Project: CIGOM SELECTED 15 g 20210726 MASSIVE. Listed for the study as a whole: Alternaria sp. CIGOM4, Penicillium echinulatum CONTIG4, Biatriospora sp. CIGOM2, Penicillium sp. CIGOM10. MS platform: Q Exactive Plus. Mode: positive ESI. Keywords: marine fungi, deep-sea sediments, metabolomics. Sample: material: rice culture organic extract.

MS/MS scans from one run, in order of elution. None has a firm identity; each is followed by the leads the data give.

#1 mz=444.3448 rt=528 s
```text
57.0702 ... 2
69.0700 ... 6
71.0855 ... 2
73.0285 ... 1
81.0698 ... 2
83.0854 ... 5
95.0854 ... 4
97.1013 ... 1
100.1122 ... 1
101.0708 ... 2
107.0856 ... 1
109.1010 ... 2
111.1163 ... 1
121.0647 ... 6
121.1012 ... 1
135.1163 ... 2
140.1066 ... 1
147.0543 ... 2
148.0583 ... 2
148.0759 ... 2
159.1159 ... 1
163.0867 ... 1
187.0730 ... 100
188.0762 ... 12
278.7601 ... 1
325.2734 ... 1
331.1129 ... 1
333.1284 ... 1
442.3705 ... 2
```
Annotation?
Small ions: 121.0647 C8H9O+, 69.0700 C5H9+.

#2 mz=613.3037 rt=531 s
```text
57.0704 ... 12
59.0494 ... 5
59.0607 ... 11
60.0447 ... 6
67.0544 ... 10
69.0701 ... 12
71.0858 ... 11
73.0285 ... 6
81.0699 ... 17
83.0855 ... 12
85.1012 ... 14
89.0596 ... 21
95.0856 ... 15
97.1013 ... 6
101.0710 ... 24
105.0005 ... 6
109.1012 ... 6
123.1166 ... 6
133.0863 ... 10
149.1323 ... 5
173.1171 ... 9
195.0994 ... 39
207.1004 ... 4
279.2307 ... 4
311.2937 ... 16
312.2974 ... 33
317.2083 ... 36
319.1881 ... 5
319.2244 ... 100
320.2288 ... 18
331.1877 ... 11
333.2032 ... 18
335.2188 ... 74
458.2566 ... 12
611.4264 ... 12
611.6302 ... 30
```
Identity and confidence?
Small ions: 173.1171 C9H17O3+, 133.0863 C6H13O3+, 123.1166 C9H15+, 109.1012 C8H13+, 101.0710 C4H9N2O+, 97.1013 C7H13+, 95.0856 C7H11+, 89.0596 C4H9O2+, 85.1012 C6H13+, 83.0855 C6H11+, 81.0699 C6H9+, 73.0285 C3H5O2+, 71.0858 C5H11+, 69.0701 C5H9+, 67.0544 C5H7+, 60.0447 C2H6NO+, 59.0607 C2H7N2+, 57.0704 C4H9+. Possible markers: 89.0596 (polyethylene glycol unit). Tentative formulas, best first: C23H45N6O13+, score 0.21.

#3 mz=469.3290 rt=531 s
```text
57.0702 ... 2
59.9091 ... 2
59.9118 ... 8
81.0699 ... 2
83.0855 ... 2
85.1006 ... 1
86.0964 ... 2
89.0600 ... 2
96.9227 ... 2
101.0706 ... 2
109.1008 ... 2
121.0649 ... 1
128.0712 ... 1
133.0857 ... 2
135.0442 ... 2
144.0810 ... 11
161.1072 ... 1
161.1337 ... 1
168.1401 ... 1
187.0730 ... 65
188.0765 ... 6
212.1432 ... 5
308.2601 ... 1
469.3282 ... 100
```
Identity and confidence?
Best ion formula, uncertain: C28H46NaO4+.
Peak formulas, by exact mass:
  469.3282 C28H46NaO4+ (precursor)
  187.0730 C10H12NaO2+

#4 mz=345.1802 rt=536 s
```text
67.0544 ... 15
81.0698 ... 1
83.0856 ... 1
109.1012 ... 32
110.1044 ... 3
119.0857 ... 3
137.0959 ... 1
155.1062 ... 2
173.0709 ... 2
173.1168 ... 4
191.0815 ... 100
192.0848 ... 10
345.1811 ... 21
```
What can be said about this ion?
Tentative formulas, best first: C19H25N2O4+, score 0.57. Top candidate: [M+H]+ of C19H24N2O4. Assuming C19H25N2O4+: fragment formulas: 191.0815 C10H11N2O2+, 173.1168 C9H17O3+, 109.1012 C8H13+, 67.0544 C5H7+.

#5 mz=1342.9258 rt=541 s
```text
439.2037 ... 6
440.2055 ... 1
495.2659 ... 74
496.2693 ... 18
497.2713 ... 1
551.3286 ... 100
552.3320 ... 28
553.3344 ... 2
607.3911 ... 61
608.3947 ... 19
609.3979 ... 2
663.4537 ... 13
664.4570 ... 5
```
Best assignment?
Composition C84H130NO8P2+; not identified further. This ion alone may not settle the call. Much of the strong signal is not assigned to this ion.

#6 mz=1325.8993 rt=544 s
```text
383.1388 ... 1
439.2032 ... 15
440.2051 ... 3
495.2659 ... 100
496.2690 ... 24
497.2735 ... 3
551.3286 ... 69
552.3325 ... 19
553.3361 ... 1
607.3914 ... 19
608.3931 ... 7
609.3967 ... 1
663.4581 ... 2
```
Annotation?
Best ion formula, uncertain: C84H127O8P2+. This ion alone may not settle the call.

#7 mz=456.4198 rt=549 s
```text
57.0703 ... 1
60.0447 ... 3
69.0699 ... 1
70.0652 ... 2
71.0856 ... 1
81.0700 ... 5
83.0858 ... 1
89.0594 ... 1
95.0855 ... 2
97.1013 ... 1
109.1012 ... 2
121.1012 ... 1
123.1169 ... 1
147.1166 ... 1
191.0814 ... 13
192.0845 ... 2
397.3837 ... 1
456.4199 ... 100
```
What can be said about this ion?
Small ions: 123.1169 C9H15+, 109.1012 C8H13+, 97.1013 C7H13+, 95.0855 C7H11+, 83.0858 C6H11+, 81.0700 C6H9+, 71.0856 C5H11+, 70.0652 C4H8N+, 69.0699 C5H9+, 60.0447 C2H6NO+.

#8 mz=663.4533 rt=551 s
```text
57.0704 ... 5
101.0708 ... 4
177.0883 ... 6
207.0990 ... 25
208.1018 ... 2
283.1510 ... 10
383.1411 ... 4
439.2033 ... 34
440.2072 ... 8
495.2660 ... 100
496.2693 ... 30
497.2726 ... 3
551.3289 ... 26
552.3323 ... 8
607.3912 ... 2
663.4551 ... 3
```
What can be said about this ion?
[M+H]+ of C42H63O4P, probably Tris(2,4-di-tert-butylphenyl)phosphate, CC(C)(C)c1ccc(OP(=O)(Oc2ccc(C(C)(C)C)cc2C(C)(C)C)Oc2ccc(C(C)(C)C)cc2C(C)(C)C)c(C(C)(C)C)c1. Class: Organic phosphoric acids and derivatives.
Candidates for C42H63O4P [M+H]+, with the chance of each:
  Tris(2,4-di-tert-butylphenyl)phosphate, CC(C)(C)c1ccc(OP(=O)(Oc2ccc(C(C)(C)C)cc2C(C)(C)C)Oc2ccc(C(C)(C)C)cc2C(C)(C)C)c(C(C)(C)C)c1 (0.81)
  other (0.19)
Peak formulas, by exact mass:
  663.4551 C42H64O4P+ (precursor)
  551.3289 C34H48O4P+
  495.2660 C30H40O4P+
  439.2033 C26H32O4P+
  383.1411 C22H24O4P+
  57.0704 C4H9+ (piece *C(C)(C)C)

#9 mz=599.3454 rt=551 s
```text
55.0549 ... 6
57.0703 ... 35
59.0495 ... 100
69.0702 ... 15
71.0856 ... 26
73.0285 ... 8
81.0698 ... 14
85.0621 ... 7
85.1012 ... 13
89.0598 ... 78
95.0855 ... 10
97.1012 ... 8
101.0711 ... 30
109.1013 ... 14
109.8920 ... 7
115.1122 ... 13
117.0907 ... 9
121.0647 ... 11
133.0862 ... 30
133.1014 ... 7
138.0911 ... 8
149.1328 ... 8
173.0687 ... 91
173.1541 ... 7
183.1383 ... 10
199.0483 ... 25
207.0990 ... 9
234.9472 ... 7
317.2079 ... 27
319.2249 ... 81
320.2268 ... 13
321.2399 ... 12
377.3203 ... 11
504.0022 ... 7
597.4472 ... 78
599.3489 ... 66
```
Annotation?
Small ions: 173.1541 C10H21O2+, 149.1328 C11H17+, 138.0911 C8H12NO+, 133.1014 C10H13+, 133.0862 C6H13O3+, 121.0647 C8H9O+, 117.0907 C6H13O2+, 115.1122 C7H15O+, 109.1013 C8H13+, 101.0711 C4H9N2O+, 97.1012 C7H13+, 95.0855 C7H11+, 89.0598 C4H9O2+, 85.1012 C6H13+, 81.0698 C6H9+, 73.0285 C3H5O2+, 71.0856 C5H11+, 69.0702 C5H9+, 59.0495 C3H7O+, 57.0703 C4H9+. Possible markers: 133.0862 (polyethylene glycol unit), 89.0598 (polyethylene glycol unit).

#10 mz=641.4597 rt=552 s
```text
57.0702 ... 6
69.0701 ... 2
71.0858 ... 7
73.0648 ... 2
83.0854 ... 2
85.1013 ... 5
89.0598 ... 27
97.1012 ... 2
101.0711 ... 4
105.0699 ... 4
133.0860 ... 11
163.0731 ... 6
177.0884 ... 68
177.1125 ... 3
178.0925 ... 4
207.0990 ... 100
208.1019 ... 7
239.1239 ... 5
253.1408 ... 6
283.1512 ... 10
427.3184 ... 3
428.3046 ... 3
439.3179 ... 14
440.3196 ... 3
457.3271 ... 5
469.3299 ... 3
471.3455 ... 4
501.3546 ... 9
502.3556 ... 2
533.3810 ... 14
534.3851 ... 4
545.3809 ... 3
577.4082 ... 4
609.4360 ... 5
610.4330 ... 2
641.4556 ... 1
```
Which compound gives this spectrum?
Small ions: 133.0860 C6H13O3+, 89.0598 C4H9O2+, 85.1013 C6H13+, 71.0858 C5H11+, 57.0702 C4H9+. Possible markers: 89.0598 (polyethylene glycol unit).

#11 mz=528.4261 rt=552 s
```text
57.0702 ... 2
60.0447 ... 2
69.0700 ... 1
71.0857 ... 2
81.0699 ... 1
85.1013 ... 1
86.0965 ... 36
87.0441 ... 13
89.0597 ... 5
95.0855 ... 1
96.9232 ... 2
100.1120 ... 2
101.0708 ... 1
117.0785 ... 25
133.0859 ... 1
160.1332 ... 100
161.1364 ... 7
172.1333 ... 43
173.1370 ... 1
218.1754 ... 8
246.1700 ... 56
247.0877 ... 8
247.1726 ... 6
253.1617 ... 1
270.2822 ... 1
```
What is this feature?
Tentative formulas, best first: C30H58NO6+, score 0.83. Assuming C30H58NO6+: assigned ions: 246.1700 C12H24NO4+, 218.1754 C11H24NO3+, 172.1333 C9H18NO2+, 160.1332 C8H18NO2+, 87.0441 C4H7O2+.

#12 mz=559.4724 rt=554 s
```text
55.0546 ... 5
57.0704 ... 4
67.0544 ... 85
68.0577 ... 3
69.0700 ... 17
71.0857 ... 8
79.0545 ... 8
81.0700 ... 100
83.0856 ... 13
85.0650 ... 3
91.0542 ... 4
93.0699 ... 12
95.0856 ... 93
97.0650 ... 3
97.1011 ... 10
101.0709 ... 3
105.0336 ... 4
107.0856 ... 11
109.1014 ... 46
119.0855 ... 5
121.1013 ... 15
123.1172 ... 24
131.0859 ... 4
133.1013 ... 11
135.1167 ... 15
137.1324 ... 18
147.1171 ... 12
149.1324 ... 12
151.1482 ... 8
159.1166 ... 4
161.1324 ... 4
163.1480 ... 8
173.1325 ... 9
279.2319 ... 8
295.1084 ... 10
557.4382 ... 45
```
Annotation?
Best ion formula, uncertain: C36H63O4+.
Peak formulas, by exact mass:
  279.2319 C18H31O2+
  173.1325 C13H17+
  163.1480 C12H19+
  161.1324 C12H17+
  151.1482 C11H19+
  149.1324 C11H17+
  147.1171 C11H15+
  137.1324 C10H17+
  135.1167 C10H15+
  133.1013 C10H13+
  123.1172 C9H15+
  121.1013 C9H13+
  119.0855 C9H11+
  109.1014 C8H13+
  107.0856 C8H11+
  97.1011 C7H13+
  95.0856 C7H11+
  93.0699 C7H9+
  83.0856 C6H11+
  81.0700 C6H9+
  79.0545 C6H7+
  71.0857 C5H11+
  69.0700 C5H9+
  67.0544 C5H7+
  57.0704 C4H9+
  55.0546 C4H7+

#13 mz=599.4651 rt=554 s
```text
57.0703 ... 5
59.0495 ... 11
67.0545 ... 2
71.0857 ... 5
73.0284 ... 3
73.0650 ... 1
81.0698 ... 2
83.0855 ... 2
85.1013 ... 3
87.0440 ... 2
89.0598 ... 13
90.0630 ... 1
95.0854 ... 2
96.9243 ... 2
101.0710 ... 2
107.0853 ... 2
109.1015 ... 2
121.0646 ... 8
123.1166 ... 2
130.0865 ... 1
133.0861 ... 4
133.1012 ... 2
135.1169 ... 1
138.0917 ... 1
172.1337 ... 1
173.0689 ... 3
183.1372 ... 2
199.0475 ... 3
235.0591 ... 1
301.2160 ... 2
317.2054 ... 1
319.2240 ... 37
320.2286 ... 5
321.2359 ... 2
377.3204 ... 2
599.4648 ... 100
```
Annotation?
Small ions: 133.1012 C10H13+, 133.0861 C6H13O3+, 123.1166 C9H15+, 121.0646 C8H9O+, 101.0710 C4H9N2O+, 95.0854 C7H11+, 89.0598 C4H9O2+, 87.0440 C4H7O2+, 85.1013 C6H13+, 73.0284 C3H5O2+, 71.0857 C5H11+, 59.0495 C3H7O+, 57.0703 C4H9+. Possible markers: 89.0598 (polyethylene glycol unit).

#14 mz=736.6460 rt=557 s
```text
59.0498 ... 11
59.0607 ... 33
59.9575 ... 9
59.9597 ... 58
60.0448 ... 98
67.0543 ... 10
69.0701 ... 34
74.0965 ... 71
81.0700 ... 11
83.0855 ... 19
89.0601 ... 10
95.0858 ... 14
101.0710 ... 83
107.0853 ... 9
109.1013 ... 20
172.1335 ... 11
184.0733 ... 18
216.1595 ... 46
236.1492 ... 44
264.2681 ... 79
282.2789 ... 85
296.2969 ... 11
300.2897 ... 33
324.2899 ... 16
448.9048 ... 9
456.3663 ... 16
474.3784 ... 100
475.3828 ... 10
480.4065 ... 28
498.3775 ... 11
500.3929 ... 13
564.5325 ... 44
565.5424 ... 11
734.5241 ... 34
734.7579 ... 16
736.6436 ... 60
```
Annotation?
Small ions: 172.1335 C9H18NO2+, 109.1013 C8H13+, 107.0853 C8H11+, 101.0710 C4H9N2O+, 95.0858 C7H11+, 89.0601 C4H9O2+, 83.0855 C6H11+, 81.0700 C6H9+, 74.0965 C4H12N+, 69.0701 C5H9+, 67.0543 C5H7+, 60.0448 C2H6NO+, 59.0607 C2H7N2+, 59.0498 C3H7O+. Tentative formulas, best first: C45H86NO6+, score 0.47.

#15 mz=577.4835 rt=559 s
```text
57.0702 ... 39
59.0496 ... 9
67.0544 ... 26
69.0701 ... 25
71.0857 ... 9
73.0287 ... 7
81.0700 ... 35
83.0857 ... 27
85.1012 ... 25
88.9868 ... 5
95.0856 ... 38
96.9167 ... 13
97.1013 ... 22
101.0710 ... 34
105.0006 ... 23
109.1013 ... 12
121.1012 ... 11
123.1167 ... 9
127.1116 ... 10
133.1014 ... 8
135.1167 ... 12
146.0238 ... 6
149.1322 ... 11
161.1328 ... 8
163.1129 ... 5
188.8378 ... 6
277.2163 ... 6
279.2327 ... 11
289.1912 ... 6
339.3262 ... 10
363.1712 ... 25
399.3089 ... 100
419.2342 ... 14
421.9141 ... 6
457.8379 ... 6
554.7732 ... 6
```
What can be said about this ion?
Small ions: 161.1328 C12H17+, 149.1322 C11H17+, 135.1167 C10H15+, 133.1014 C10H13+, 127.1116 C8H15O+, 123.1167 C9H15+, 121.1012 C9H13+, 109.1013 C8H13+, 101.0710 C4H9N2O+, 97.1013 C7H13+, 95.0856 C7H11+, 85.1012 C6H13+, 83.0857 C6H11+, 81.0700 C6H9+, 73.0287 C3H5O2+, 71.0857 C5H11+, 69.0701 C5H9+, 67.0544 C5H7+, 59.0496 C3H7O+, 57.0702 C4H9+.

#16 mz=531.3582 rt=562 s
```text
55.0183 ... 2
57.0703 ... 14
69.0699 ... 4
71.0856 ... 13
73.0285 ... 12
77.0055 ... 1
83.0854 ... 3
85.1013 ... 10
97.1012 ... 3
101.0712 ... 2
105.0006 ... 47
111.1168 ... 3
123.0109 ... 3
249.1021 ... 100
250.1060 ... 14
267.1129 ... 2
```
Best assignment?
Small ions: 85.1013 C6H13+, 73.0285 C3H5O2+, 71.0856 C5H11+, 57.0703 C4H9+.
